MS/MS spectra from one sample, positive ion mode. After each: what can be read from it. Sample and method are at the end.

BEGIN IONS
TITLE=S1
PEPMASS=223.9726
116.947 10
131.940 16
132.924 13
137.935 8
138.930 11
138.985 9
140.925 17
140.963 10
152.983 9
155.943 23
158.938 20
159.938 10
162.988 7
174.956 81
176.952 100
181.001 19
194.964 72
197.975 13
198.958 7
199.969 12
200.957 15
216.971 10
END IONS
Likely inorganic or metal-containing ion. tR 564 s.

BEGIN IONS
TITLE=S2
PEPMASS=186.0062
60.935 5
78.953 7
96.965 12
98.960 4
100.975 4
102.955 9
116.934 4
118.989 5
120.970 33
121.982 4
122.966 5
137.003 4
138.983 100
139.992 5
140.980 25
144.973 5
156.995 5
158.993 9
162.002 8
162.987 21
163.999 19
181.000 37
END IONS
Likely inorganic or metal-containing ion. tR 574 s.

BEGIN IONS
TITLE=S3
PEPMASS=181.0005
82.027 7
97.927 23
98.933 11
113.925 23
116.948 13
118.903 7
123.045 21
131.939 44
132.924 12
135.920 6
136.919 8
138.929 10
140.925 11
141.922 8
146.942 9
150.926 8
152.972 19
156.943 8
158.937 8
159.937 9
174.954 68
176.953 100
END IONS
Likely inorganic or metal-containing ion. tR 572 s.

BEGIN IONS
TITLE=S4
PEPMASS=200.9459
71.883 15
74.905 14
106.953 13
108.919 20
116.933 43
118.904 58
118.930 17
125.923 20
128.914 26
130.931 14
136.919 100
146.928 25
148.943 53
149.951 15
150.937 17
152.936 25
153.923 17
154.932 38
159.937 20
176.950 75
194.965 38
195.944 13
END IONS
Likely inorganic or metal-containing ion. tR 591 s.

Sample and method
Instrument: impact HD
Study design: and exo-metabolomes of different Pseudo-nitzschia multistriata diatom strains were profiled by LC-MS/MS. Cell pellets (endometabolome) and culture medium extracts (exometabolome) from many strains were analysed, together with medium blanks and QC runs.
Run details: run type: blank
Title: Pseudo-nitzschia multistriata
